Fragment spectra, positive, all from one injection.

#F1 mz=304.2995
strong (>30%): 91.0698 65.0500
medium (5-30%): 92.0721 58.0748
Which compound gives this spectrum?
Ion formula C21H38N+; adduct and structure open. Some main peaks are unassigned, so the spectrum may be mixed. Eluted at 149 s.

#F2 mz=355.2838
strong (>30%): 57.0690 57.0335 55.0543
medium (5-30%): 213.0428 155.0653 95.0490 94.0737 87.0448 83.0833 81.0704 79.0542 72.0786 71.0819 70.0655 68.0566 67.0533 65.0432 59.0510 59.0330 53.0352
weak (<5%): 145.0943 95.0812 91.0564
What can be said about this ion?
By mass alone: 57.0690 C4H9+, 57.0335 C3H5O+, 55.0543 C4H7+. Candidate ion formulas, none certain: C22H35N4+ 0.11. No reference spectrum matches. Eluted at 147 s.

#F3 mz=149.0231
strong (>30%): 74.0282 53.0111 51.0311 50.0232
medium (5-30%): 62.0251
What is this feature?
Ion formula probably C8H5O3+. Some main peaks are unassigned, so the spectrum may be mixed. Eluted at 149 s.

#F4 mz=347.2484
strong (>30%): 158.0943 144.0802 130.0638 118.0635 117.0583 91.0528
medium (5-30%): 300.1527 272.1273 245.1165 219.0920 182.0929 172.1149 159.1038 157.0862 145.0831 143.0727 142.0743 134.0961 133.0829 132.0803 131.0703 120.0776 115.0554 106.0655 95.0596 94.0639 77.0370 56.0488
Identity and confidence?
Peaks explained: 158.0943 C11H12N+, 144.0802 C10H10N+, 118.0635 C8H8N+. Ion formula probably C24H31N2+. (p = 0.57). Eluted at 148 s.
Structure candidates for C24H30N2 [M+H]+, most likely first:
- CC1=CC(C)(C)Nc2ccc(C3(C)CC(C)(C)Nc4ccccc43)cc21 (0.16)
- something else (0.84)

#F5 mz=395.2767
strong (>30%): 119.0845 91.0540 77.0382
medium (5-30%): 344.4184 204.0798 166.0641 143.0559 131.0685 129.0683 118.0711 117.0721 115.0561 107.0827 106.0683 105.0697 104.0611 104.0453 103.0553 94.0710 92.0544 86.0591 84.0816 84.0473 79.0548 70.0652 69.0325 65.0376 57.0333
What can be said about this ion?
By mass alone: 105.0697 C8H9+, 79.0548 C6H7+, 57.0333 C3H5O+. No formula scored well. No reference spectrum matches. Eluted at 146 s.

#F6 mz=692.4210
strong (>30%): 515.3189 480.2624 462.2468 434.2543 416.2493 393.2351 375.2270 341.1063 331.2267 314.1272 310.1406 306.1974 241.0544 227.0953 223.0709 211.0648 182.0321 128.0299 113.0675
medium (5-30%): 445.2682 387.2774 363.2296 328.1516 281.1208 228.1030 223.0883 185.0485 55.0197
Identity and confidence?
Likely formula C33H59N5O9 ([M+Na]+, ion C33H59N5NaO9+). A better scan would help confirm this. (p = 0.77). Eluted at 143 s.

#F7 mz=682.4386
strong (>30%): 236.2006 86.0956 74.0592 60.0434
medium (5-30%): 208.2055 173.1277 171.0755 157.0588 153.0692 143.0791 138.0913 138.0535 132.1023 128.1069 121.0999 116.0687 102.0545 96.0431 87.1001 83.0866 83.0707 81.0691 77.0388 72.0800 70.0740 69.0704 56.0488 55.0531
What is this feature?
Fragment formulas: 236.2006 C15H26NO+, 86.0956 C5H12N+. Ion formula probably C34H60N5O9+. (p = 0.56). Eluted at 143 s.
Structure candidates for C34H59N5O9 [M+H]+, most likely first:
- CCCCCCC=CCCCC(=O)NC1C(=O)NC(CO)C(=O)NC(CO)C(=O)NC(C(C)CC)C(=O)NC(C(C)CC)C(=O)OC1C (in silico) (0.09)
- Stephensiolide H, CCCCCCCC=CCCCC(=O)NC1C(=O)NC(CO)C(=O)NC(CO)C(=O)NC(C(C)C)C(=O)NC(C(C)CC)C(=O)OC1C (0.03)
- something else (0.88)

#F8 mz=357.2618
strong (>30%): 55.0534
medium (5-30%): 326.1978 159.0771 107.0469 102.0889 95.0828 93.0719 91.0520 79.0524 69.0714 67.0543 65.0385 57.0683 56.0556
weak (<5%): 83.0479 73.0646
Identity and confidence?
Ion formula C20H37O5+; adduct and structure open. A better scan would help confirm this. (p = 0.90). Eluted at 142 s.

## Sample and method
Species: Antarctic bacteria
Instrument: Agilent QTOF
Study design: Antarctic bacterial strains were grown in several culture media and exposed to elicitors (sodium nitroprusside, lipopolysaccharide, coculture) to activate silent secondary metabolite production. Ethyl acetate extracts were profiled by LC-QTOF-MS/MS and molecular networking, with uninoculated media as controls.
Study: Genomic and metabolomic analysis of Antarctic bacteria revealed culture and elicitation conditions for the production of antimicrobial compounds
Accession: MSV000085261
